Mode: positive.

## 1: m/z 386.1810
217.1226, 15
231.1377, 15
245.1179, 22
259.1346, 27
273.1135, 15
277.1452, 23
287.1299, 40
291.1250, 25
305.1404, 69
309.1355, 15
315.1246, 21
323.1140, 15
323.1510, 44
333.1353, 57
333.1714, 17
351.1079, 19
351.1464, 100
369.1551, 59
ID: Ion formula probably C18H28NO8+. Another ion of the same compound would help confirm this. Retention 304 s.

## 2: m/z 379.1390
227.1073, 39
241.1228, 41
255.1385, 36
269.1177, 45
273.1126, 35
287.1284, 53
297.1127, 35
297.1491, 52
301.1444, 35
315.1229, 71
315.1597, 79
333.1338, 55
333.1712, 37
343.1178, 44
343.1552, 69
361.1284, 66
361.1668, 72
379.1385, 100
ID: Ion formula C19H23O8+; adduct and structure open. Retention 306 s.
Peak formulas, by exact mass: m/z 379.1385 C19H23O8+ (precursor); m/z 361.1284 C19H21O7+ (H2O lost); m/z 343.1178 C19H19O6+ (2 H2O lost); m/z 333.1338 C18H21O6+ (CH2O2 lost); m/z 315.1229 C18H19O5+ (CH2O2 + H2O lost); m/z 301.1444 C18H21O4+ (CH2O4 lost); m/z 297.1127 C18H17O4+ (CH6O4 lost); m/z 287.1284 C17H19O4+ (C2H4O4 lost); m/z 273.1126 C16H17O4+ (C3H6O4 lost); m/z 269.1177 C17H17O3+ (C2H6O5 lost); m/z 255.1385 C17H19O2+ (C2H4O6 lost); m/z 241.1228 C16H17O2+ (C3H6O6 lost); m/z 227.1073 C15H15O2+ (C4H8O6 lost)

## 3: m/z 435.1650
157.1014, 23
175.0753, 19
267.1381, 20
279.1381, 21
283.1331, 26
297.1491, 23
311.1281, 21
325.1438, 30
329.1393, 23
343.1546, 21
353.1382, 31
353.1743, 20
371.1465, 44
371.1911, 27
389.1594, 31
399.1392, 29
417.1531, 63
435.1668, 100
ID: Ion C22H27O9+, likely [M+H]+ of C22H26O9; structure open. Retention 313 s.
Peak formulas, by exact mass: m/z 435.1668 C22H27O9+ (precursor); m/z 389.1594 C21H25O7+ (CH2O2 lost); m/z 353.1382 C21H21O5+ (CH6O4 lost); m/z 343.1546 C20H23O5+ (C2H4O4 lost); m/z 329.1393 C19H21O5+ (C3H6O4 lost); m/z 325.1438 C20H21O4+ (C2H6O5 lost); m/z 311.1281 C19H19O4+ (C3H8O5 lost); m/z 297.1491 C19H21O3+ (C3H6O6 lost); m/z 283.1331 C18H19O3+ (C4H8O6 lost); m/z 279.1381 C19H19O2+ (C3H8O7 lost); m/z 267.1381 C18H19O2+ (C4H8O7 lost); m/z 175.0753 C11H11O2+; m/z 157.1014 C12H13+

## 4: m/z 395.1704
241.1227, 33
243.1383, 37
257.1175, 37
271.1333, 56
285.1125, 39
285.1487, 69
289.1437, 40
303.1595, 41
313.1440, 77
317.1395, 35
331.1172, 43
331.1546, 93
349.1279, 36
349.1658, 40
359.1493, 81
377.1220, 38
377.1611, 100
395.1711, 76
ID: Ion C20H27O8+, likely [M+H]+ of C20H26O8; structure open. Likely class: Prenol lipids. Retention 315 s.
Peak formulas, by exact mass: m/z 395.1711 C20H27O8+ (precursor); m/z 359.1493 C20H23O6+ (2 H2O lost); m/z 349.1658 C19H25O6+ (CH2O2 lost); m/z 349.1279 C18H21O7+ (C2H6O lost); m/z 331.1546 C19H23O5+ (CH2O2 + H2O lost); m/z 331.1172 C18H19O6+ (C2H8O2 lost); m/z 317.1395 C18H21O5+ (C2H6O3 lost); m/z 313.1440 C19H21O4+ (CH6O4 lost); m/z 303.1595 C18H23O4+ (C2H4O4 lost); m/z 289.1437 C17H21O4+ (C3H6O4 lost); m/z 285.1487 C18H21O3+ (C2H6O5 lost); m/z 285.1125 C17H17O4+ (C3H10O4 lost); m/z 271.1333 C17H19O3+ (C3H8O5 lost); m/z 257.1175 C16H17O3+ (C4H10O5 lost); m/z 243.1383 C16H19O2+ (C4H8O6 lost); m/z 241.1227 C16H17O2+ (C4H10O6 lost)

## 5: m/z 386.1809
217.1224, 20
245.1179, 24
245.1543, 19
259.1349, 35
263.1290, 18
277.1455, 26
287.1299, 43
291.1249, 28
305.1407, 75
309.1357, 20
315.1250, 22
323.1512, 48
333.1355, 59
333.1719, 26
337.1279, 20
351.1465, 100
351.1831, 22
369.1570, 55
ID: Ion formula C18H28NO8+; adduct and structure open. This scan alone may not settle the call. Retention 316 s.

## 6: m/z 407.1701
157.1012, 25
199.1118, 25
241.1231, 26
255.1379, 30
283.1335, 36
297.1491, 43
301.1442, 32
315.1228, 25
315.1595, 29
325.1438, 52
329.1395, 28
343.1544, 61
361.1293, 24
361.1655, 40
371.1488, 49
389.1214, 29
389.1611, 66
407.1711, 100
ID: Ion C21H27O8+, likely [M+H]+ of C21H26O8; structure open. Retention 317 s.
Peak formulas, by exact mass: m/z 407.1711 C21H27O8+ (precursor); m/z 371.1488 C21H23O6+ (2 H2O lost); m/z 361.1655 C20H25O6+ (CH2O2 lost); m/z 361.1293 C19H21O7+ (C2H6O lost); m/z 343.1544 C20H23O5+ (CH2O2 + H2O lost); m/z 329.1395 C19H21O5+ (C2H6O3 lost); m/z 325.1438 C20H21O4+ (CH6O4 lost); m/z 315.1595 C19H23O4+ (C2H4O4 lost); m/z 315.1228 C18H19O5+ (C3H8O3 lost); m/z 301.1442 C18H21O4+ (C3H6O4 lost); m/z 297.1491 C19H21O3+ (C2H6O5 lost); m/z 283.1335 C18H19O3+ (C3H8O5 lost); m/z 255.1379 C17H19O2+ (C4H8O6 lost); m/z 241.1231 C16H17O2+ (C5H10O6 lost); m/z 199.1118 C14H15O+; m/z 157.1012 C12H13+

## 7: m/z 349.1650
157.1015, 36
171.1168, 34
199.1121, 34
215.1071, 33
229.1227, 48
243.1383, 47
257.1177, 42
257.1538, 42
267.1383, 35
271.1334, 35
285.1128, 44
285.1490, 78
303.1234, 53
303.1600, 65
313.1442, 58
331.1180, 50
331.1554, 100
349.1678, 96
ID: Precursor loses H2O to 331.1554, 2 H2O to 313.1442, CH2O2 to 303.1600, CH2O2 + H2O to 285.1490. Small ions: 171.1168 C13H15+, 157.1015 C12H13+. No confident formula. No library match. Retention 319 s.

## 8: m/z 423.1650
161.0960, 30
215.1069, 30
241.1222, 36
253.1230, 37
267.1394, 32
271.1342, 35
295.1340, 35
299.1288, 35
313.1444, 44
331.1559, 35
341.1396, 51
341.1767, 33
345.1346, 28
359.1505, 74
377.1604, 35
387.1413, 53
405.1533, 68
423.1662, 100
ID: Ion C21H27O9+, likely [M+H]+ of C21H26O9; structure open. Retention 320 s.
Peak formulas, by exact mass: m/z 423.1662 C21H27O9+ (precursor); m/z 377.1604 C20H25O7+ (CH2O2 lost); m/z 345.1346 C19H21O6+ (C2H6O3 lost); m/z 341.1396 C20H21O5+ (CH6O4 lost); m/z 313.1444 C19H21O4+ (C2H6O5 lost); m/z 299.1288 C18H19O4+ (C3H8O5 lost); m/z 295.1340 C19H19O3+ (C2H8O6 lost); m/z 253.1230 C17H17O2+ (C4H10O7 lost); m/z 241.1222 C16H17O2+ (C5H10O7 lost); m/z 215.1069 C14H15O2+; m/z 161.0960 C11H13O+

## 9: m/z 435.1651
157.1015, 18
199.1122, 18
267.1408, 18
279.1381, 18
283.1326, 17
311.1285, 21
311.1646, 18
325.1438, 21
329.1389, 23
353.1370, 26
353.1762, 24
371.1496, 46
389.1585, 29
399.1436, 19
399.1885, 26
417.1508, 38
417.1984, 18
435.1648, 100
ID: Ion C22H27O9+, likely [M+H]+ of C22H26O9; structure open. Retention 323 s.
Peak formulas, by exact mass: m/z 435.1648 C22H27O9+ (precursor); m/z 399.1436 C22H23O7+ (2 H2O lost); m/z 371.1496 C21H23O6+ (CH2O2 + H2O lost); m/z 329.1389 C19H21O5+ (C3H6O4 lost); m/z 325.1438 C20H21O4+ (C2H6O5 lost); m/z 311.1646 C20H23O3+ (C2H4O6 lost); m/z 311.1285 C19H19O4+ (C3H8O5 lost); m/z 283.1326 C18H19O3+ (C4H8O6 lost); m/z 279.1381 C19H19O2+ (C3H8O7 lost); m/z 199.1122 C14H15O+; m/z 157.1015 C12H13+

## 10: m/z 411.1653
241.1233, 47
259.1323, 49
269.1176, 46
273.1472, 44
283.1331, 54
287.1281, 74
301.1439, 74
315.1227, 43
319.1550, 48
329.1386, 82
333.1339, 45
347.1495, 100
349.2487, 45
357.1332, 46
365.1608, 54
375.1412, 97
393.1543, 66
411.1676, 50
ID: Tentatively Bruceine D, CC1=CC(=O)C(O)C2(C)C1CC1OC(=O)C(O)C3(O)C4(C)OCC13C2C(O)C4O or a related isomer (C20H26O9, [M+H]+). Retention 325 s.
Peak formulas, by exact mass: m/z 411.1676 C20H27O9+ (precursor); m/z 393.1543 C20H25O8+ (H2O lost); m/z 365.1608 C19H25O7+ (CH2O2 lost); m/z 357.1332 C20H21O6+ (3 H2O lost); m/z 347.1495 C19H23O6+ (CH2O2 + H2O lost); m/z 333.1339 C18H21O6+ (C2H6O3 lost); m/z 329.1386 C19H21O5+ (CH6O4 lost); m/z 319.1550 C18H23O5+ (C2H4O4 lost); m/z 315.1227 C18H19O5+ (C2H8O4 lost); m/z 301.1439 C18H21O4+ (C2H6O5 lost); m/z 287.1281 C17H19O4+ (C3H8O5 lost); m/z 283.1331 C18H19O3+ (C2H8O6 lost); m/z 269.1176 C17H17O3+ (C3H10O6 lost); m/z 259.1323 C16H19O3+ (C4H8O6 lost); m/z 241.1233 C16H17O2+ (C4H10O7 lost)

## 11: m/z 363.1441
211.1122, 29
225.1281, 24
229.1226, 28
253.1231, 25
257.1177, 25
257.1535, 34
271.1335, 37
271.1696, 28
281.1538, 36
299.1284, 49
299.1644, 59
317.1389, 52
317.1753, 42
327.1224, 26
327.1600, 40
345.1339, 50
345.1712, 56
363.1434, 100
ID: Ion C19H23O7+, likely [M+H]+ of C19H22O7; structure open. Retention 335 s.
Peak formulas, by exact mass: m/z 363.1434 C19H23O7+ (precursor); m/z 345.1339 C19H21O6+ (H2O lost); m/z 327.1224 C19H19O5+ (2 H2O lost); m/z 317.1389 C18H21O5+ (CH2O2 lost); m/z 299.1284 C18H19O4+ (CH2O2 + H2O lost); m/z 271.1335 C17H19O3+ (C2H4O4 lost); m/z 257.1535 C17H21O2+ (C2H2O5 lost); m/z 257.1177 C16H17O3+ (C3H6O4 lost); m/z 253.1231 C17H17O2+ (C2H6O5 lost); m/z 229.1226 C15H17O2+ (C4H6O5 lost); m/z 225.1281 C16H17O+ (C3H6O6 lost); m/z 211.1122 C15H15O+ (C4H8O6 lost)

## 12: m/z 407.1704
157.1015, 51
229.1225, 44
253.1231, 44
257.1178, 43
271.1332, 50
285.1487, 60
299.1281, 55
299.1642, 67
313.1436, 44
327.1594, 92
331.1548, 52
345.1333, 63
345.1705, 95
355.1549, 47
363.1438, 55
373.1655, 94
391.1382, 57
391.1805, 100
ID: Ion formula probably C21H27O8+. Retention 346 s.
Peak formulas, by exact mass: m/z 391.1382 C20H23O8+ (CH4 lost); m/z 363.1438 C19H23O7+ (C2H4O lost); m/z 345.1705 C20H25O5+ (CH2O3 lost); m/z 345.1333 C19H21O6+ (C2H6O2 lost); m/z 331.1548 C19H23O5+ (C2H4O3 lost); m/z 327.1594 C20H23O4+ (CH4O4 lost); m/z 313.1436 C19H21O4+ (C2H6O4 lost); m/z 299.1642 C19H23O3+ (C2H4O5 lost); m/z 299.1281 C18H19O4+ (C3H8O4 lost); m/z 285.1487 C18H21O3+ (C3H6O5 lost); m/z 271.1332 C17H19O3+ (C4H8O5 lost); m/z 257.1178 C16H17O3+ (C5H10O5 lost); m/z 253.1231 C17H17O2+ (C4H10O6 lost); m/z 229.1225 C15H17O2+ (C6H10O6 lost); m/z 157.1015 C12H13+

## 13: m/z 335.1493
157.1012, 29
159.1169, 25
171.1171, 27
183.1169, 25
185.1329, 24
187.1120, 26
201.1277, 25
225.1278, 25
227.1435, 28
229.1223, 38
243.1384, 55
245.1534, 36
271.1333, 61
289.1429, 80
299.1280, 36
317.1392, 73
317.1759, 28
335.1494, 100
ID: Ion C18H23O6+, likely [M+H]+ of C18H22O6; structure open. Retention 348 s.
Peak formulas, by exact mass: m/z 335.1494 C18H23O6+ (precursor); m/z 317.1392 C18H21O5+ (H2O lost); m/z 299.1280 C18H19O4+ (2 H2O lost); m/z 289.1429 C17H21O4+ (CH2O2 lost); m/z 271.1333 C17H19O3+ (CH2O2 + H2O lost); m/z 245.1534 C16H21O2+ (C2H2O4 lost); m/z 243.1384 C16H19O2+ (C2H4O4 lost); m/z 229.1223 C15H17O2+ (C3H6O4 lost); m/z 227.1435 C16H19O+ (C2H4O5 lost); m/z 225.1278 C16H17O+ (C2H6O5 lost); m/z 201.1277 C14H17O+ (C4H6O5 lost); m/z 187.1120 C13H15O+ (C5H8O5 lost); m/z 185.1329 C14H17+ (C4H6O6 lost); m/z 183.1169 C14H15+ (C4H8O6 lost); m/z 171.1171 C13H15+ (C5H8O6 lost); m/z 159.1169 C12H15+ (C6H8O6 lost); m/z 157.1012 C12H13+ (C6H10O6 lost)

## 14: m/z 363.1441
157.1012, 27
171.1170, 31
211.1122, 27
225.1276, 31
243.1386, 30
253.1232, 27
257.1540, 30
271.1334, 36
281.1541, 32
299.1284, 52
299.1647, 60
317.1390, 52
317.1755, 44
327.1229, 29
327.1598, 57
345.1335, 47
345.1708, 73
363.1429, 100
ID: Ion C19H23O7+, likely [M+H]+ of C19H22O7; structure open. Retention 349 s.
Peak formulas, by exact mass: m/z 363.1429 C19H23O7+ (precursor); m/z 345.1335 C19H21O6+ (H2O lost); m/z 327.1229 C19H19O5+ (2 H2O lost); m/z 317.1390 C18H21O5+ (CH2O2 lost); m/z 299.1284 C18H19O4+ (CH2O2 + H2O lost); m/z 271.1334 C17H19O3+ (C2H4O4 lost); m/z 257.1540 C17H21O2+ (C2H2O5 lost); m/z 253.1232 C17H17O2+ (C2H6O5 lost); m/z 243.1386 C16H19O2+ (C3H4O5 lost); m/z 225.1276 C16H17O+ (C3H6O6 lost); m/z 211.1122 C15H15O+ (C4H8O6 lost); m/z 171.1170 C13H15+ (C6H8O7 lost); m/z 157.1012 C12H13+

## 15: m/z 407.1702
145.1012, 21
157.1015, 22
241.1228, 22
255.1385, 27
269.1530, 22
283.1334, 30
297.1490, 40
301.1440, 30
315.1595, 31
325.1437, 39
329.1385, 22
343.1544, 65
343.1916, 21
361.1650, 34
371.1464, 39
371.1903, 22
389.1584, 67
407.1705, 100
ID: Ion C21H27O8+, likely [M+H]+ of C21H26O8; structure open. Retention 353 s.
Peak formulas, by exact mass: m/z 407.1705 C21H27O8+ (precursor); m/z 361.1650 C20H25O6+ (CH2O2 lost); m/z 343.1544 C20H23O5+ (CH2O2 + H2O lost); m/z 329.1385 C19H21O5+ (C2H6O3 lost); m/z 325.1437 C20H21O4+ (CH6O4 lost); m/z 315.1595 C19H23O4+ (C2H4O4 lost); m/z 301.1440 C18H21O4+ (C3H6O4 lost); m/z 297.1490 C19H21O3+ (C2H6O5 lost); m/z 283.1334 C18H19O3+ (C3H8O5 lost); m/z 269.1530 C18H21O2+ (C3H6O6 lost); m/z 255.1385 C17H19O2+ (C4H8O6 lost); m/z 241.1228 C16H17O2+ (C5H10O6 lost); m/z 157.1015 C12H13+; m/z 145.1012 C11H13+

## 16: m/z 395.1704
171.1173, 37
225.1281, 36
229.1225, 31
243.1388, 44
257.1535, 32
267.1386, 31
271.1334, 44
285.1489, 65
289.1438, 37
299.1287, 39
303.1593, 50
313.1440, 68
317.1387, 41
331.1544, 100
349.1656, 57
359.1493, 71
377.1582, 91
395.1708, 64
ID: Ion C20H27O8+, likely [M+H]+ of C20H26O8; structure open. Retention 359 s.
Peak formulas, by exact mass: m/z 395.1708 C20H27O8+ (precursor); m/z 359.1493 C20H23O6+ (2 H2O lost); m/z 349.1656 C19H25O6+ (CH2O2 lost); m/z 331.1544 C19H23O5+ (CH2O2 + H2O lost); m/z 317.1387 C18H21O5+ (C2H6O3 lost); m/z 313.1440 C19H21O4+ (CH6O4 lost); m/z 303.1593 C18H23O4+ (C2H4O4 lost); m/z 299.1287 C18H19O4+ (C2H8O4 lost); m/z 289.1438 C17H21O4+ (C3H6O4 lost); m/z 285.1489 C18H21O3+ (C2H6O5 lost); m/z 271.1334 C17H19O3+ (C3H8O5 lost); m/z 267.1386 C18H19O2+ (C2H8O6 lost); m/z 257.1535 C17H21O2+ (C3H6O6 lost); m/z 243.1388 C16H19O2+ (C4H8O6 lost); m/z 229.1225 C15H17O2+ (C5H10O6 lost); m/z 225.1281 C16H17O+ (C4H10O7 lost); m/z 171.1173 C13H15+

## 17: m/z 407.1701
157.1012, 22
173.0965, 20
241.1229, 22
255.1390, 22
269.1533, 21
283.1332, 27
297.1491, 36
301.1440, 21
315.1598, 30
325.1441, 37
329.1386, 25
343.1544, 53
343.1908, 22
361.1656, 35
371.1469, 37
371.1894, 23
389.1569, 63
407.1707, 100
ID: Ion C21H27O8+, likely [M+H]+ of C21H26O8; structure open. Retention 359 s.
Peak formulas, by exact mass: m/z 407.1707 C21H27O8+ (precursor); m/z 361.1656 C20H25O6+ (CH2O2 lost); m/z 343.1544 C20H23O5+ (CH2O2 + H2O lost); m/z 329.1386 C19H21O5+ (C2H6O3 lost); m/z 325.1441 C20H21O4+ (CH6O4 lost); m/z 315.1598 C19H23O4+ (C2H4O4 lost); m/z 301.1440 C18H21O4+ (C3H6O4 lost); m/z 297.1491 C19H21O3+ (C2H6O5 lost); m/z 283.1332 C18H19O3+ (C3H8O5 lost); m/z 269.1533 C18H21O2+ (C3H6O6 lost); m/z 255.1390 C17H19O2+ (C4H8O6 lost); m/z 241.1229 C16H17O2+ (C5H10O6 lost); m/z 173.0965 C12H13O+; m/z 157.1012 C12H13+

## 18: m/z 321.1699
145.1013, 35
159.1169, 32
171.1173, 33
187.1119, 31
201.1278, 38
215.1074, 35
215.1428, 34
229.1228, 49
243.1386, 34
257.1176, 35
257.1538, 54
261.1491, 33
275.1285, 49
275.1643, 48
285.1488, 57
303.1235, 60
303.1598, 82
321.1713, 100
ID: Ion C18H25O5+, likely [M+H]+ of C18H24O5; structure open. Retention 361 s.
Peak formulas, by exact mass: m/z 321.1713 C18H25O5+ (precursor); m/z 303.1598 C18H23O4+ (H2O lost); m/z 285.1488 C18H21O3+ (2 H2O lost); m/z 275.1643 C17H23O3+ (CH2O2 lost); m/z 275.1285 C16H19O4+ (C2H6O lost); m/z 261.1491 C16H21O3+ (C2H4O2 lost); m/z 257.1538 C17H21O2+ (CH2O2 + H2O lost); m/z 257.1176 C16H17O3+ (C2H8O2 lost); m/z 243.1386 C16H19O2+ (C2H6O3 lost); m/z 229.1228 C15H17O2+ (C3H8O3 lost); m/z 215.1428 C15H19O+ (C3H6O4 lost); m/z 215.1074 C14H15O2+ (C4H10O3 lost); m/z 201.1278 C14H17O+ (C4H8O4 lost); m/z 187.1119 C13H15O+ (C5H10O4 lost); m/z 171.1173 C13H15+ (C5H10O5 lost); m/z 159.1169 C12H15+ (C6H10O5 lost); m/z 145.1013 C11H13+ (C7H12O5 lost)

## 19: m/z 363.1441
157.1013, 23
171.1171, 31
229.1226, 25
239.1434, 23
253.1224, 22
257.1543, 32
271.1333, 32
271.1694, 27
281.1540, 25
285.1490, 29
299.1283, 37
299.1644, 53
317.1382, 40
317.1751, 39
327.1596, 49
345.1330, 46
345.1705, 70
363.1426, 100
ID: Ion C19H23O7+, likely [M+H]+ of C19H22O7; structure open. Retention 364 s.
Peak formulas, by exact mass: m/z 363.1426 C19H23O7+ (precursor); m/z 345.1330 C19H21O6+ (H2O lost); m/z 317.1382 C18H21O5+ (CH2O2 lost); m/z 299.1283 C18H19O4+ (CH2O2 + H2O lost); m/z 285.1490 C18H21O3+ (CH2O4 lost); m/z 271.1333 C17H19O3+ (C2H4O4 lost); m/z 257.1543 C17H21O2+ (C2H2O5 lost); m/z 253.1224 C17H17O2+ (C2H6O5 lost); m/z 239.1434 C17H19O+ (C2H4O6 lost); m/z 229.1226 C15H17O2+ (C4H6O5 lost); m/z 171.1171 C13H15+ (C6H8O7 lost); m/z 157.1013 C12H13+

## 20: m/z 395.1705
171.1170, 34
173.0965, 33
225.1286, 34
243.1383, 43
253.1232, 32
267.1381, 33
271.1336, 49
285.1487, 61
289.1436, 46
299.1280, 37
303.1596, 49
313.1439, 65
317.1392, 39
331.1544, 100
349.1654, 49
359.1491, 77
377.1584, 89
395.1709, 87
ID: Ion C20H27O8+, likely [M+H]+ of C20H26O8; structure open. Retention 365 s.
Peak formulas, by exact mass: m/z 395.1709 C20H27O8+ (precursor); m/z 359.1491 C20H23O6+ (2 H2O lost); m/z 349.1654 C19H25O6+ (CH2O2 lost); m/z 331.1544 C19H23O5+ (CH2O2 + H2O lost); m/z 317.1392 C18H21O5+ (C2H6O3 lost); m/z 313.1439 C19H21O4+ (CH6O4 lost); m/z 303.1596 C18H23O4+ (C2H4O4 lost); m/z 299.1280 C18H19O4+ (C2H8O4 lost); m/z 289.1436 C17H21O4+ (C3H6O4 lost); m/z 285.1487 C18H21O3+ (C2H6O5 lost); m/z 271.1336 C17H19O3+ (C3H8O5 lost); m/z 267.1381 C18H19O2+ (C2H8O6 lost); m/z 253.1232 C17H17O2+ (C3H10O6 lost); m/z 243.1383 C16H19O2+ (C4H8O6 lost); m/z 225.1286 C16H17O+ (C4H10O7 lost); m/z 173.0965 C12H13O+; m/z 171.1170 C13H15+

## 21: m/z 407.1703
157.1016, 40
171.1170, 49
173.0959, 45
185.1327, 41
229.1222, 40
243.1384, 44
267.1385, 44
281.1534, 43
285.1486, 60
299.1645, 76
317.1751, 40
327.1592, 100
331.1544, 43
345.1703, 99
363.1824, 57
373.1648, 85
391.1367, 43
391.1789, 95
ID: Ion formula probably C21H27O8+. Retention 365 s.
Peak formulas, by exact mass: m/z 345.1703 C20H25O5+ (CH2O3 lost); m/z 331.1544 C19H23O5+ (C2H4O3 lost); m/z 327.1592 C20H23O4+ (CH4O4 lost); m/z 317.1751 C19H25O4+ (C2H2O4 lost); m/z 299.1645 C19H23O3+ (C2H4O5 lost); m/z 285.1486 C18H21O3+ (C3H6O5 lost); m/z 281.1534 C19H21O2+ (C2H6O6 lost); m/z 267.1385 C18H19O2+ (C3H8O6 lost); m/z 243.1384 C16H19O2+ (C5H8O6 lost); m/z 229.1222 C15H17O2+ (C6H10O6 lost); m/z 185.1327 C14H17+; m/z 173.0959 C12H13O+; m/z 171.1170 C13H15+; m/z 157.1016 C12H13+

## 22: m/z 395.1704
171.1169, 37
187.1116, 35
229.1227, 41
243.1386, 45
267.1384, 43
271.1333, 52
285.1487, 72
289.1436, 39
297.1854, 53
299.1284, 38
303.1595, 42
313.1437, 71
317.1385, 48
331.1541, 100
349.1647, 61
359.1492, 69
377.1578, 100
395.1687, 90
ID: Ion C20H27O8+, likely [M+H]+ of C20H26O8; structure open. Retention 371 s.
Peak formulas, by exact mass: m/z 395.1687 C20H27O8+ (precursor); m/z 359.1492 C20H23O6+ (2 H2O lost); m/z 349.1647 C19H25O6+ (CH2O2 lost); m/z 331.1541 C19H23O5+ (CH2O2 + H2O lost); m/z 317.1385 C18H21O5+ (C2H6O3 lost); m/z 313.1437 C19H21O4+ (CH6O4 lost); m/z 303.1595 C18H23O4+ (C2H4O4 lost); m/z 299.1284 C18H19O4+ (C2H8O4 lost); m/z 289.1436 C17H21O4+ (C3H6O4 lost); m/z 285.1487 C18H21O3+ (C2H6O5 lost); m/z 271.1333 C17H19O3+ (C3H8O5 lost); m/z 267.1384 C18H19O2+ (C2H8O6 lost); m/z 243.1386 C16H19O2+ (C4H8O6 lost); m/z 229.1227 C15H17O2+ (C5H10O6 lost); m/z 187.1116 C13H15O+; m/z 171.1169 C13H15+

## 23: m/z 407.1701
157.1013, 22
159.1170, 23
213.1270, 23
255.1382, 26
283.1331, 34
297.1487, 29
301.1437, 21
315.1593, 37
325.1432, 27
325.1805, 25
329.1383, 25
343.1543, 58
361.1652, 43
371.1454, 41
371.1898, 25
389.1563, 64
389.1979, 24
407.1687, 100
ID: Ion C21H27O8+, likely [M+H]+ of C21H26O8; structure open. Retention 371 s.
Peak formulas, by exact mass: m/z 407.1687 C21H27O8+ (precursor); m/z 361.1652 C20H25O6+ (CH2O2 lost); m/z 343.1543 C20H23O5+ (CH2O2 + H2O lost); m/z 329.1383 C19H21O5+ (C2H6O3 lost); m/z 325.1432 C20H21O4+ (CH6O4 lost); m/z 315.1593 C19H23O4+ (C2H4O4 lost); m/z 301.1437 C18H21O4+ (C3H6O4 lost); m/z 297.1487 C19H21O3+ (C2H6O5 lost); m/z 283.1331 C18H19O3+ (C3H8O5 lost); m/z 255.1382 C17H19O2+ (C4H8O6 lost); m/z 213.1270 C15H17O+ (C6H10O7 lost); m/z 159.1170 C12H15+; m/z 157.1013 C12H13+

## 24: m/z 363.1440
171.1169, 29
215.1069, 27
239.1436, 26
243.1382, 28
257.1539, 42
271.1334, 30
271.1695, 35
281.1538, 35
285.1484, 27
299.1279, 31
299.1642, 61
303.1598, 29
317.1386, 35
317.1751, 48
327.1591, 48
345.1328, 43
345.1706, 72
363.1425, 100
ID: Ion C19H23O7+, likely [M+H]+ of C19H22O7; structure open. Retention 373 s.
Peak formulas, by exact mass: m/z 363.1425 C19H23O7+ (precursor); m/z 345.1328 C19H21O6+ (H2O lost); m/z 317.1386 C18H21O5+ (CH2O2 lost); m/z 299.1279 C18H19O4+ (CH2O2 + H2O lost); m/z 285.1484 C18H21O3+ (CH2O4 lost); m/z 271.1334 C17H19O3+ (C2H4O4 lost); m/z 257.1539 C17H21O2+ (C2H2O5 lost); m/z 243.1382 C16H19O2+ (C3H4O5 lost); m/z 239.1436 C17H19O+ (C2H4O6 lost); m/z 215.1069 C14H15O2+ (C5H8O5 lost); m/z 171.1169 C13H15+ (C6H8O7 lost)

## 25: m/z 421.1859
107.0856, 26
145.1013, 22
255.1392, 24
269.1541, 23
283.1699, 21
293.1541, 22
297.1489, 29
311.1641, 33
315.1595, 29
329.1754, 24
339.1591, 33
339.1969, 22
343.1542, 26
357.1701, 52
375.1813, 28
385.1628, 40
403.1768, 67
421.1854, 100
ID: Ion C22H29O8+, likely [M+H]+ of C22H28O8; structure open. Retention 375 s.
Peak formulas, by exact mass: m/z 421.1854 C22H29O8+ (precursor); m/z 375.1813 C21H27O6+ (CH2O2 lost); m/z 357.1701 C21H25O5+ (CH2O2 + H2O lost); m/z 343.1542 C20H23O5+ (C2H6O3 lost); m/z 339.1591 C21H23O4+ (CH6O4 lost); m/z 329.1754 C20H25O4+ (C2H4O4 lost); m/z 315.1595 C19H23O4+ (C3H6O4 lost); m/z 311.1641 C20H23O3+ (C2H6O5 lost); m/z 297.1489 C19H21O3+ (C3H8O5 lost); m/z 293.1541 C20H21O2+ (C2H8O6 lost); m/z 283.1699 C19H23O2+ (C3H6O6 lost); m/z 269.1541 C18H21O2+ (C4H8O6 lost); m/z 145.1013 C11H13+; m/z 107.0856 C8H11+
Ranked candidates for C22H28O8 [M+H]+: CC1CC12C(=O)C1=C(C(=O)C2O)C2(C)CCCC(C)(CC(=O)O)C2C(O)C1OC=O 10%; not listed 90%

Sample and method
Source given for the study: environmental samples
Instrument: Q Exactive
Sample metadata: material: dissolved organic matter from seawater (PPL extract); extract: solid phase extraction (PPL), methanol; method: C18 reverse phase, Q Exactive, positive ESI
Study: Lab ETNP 2017 and 2018
Keywords: DOM, marine metabolomes
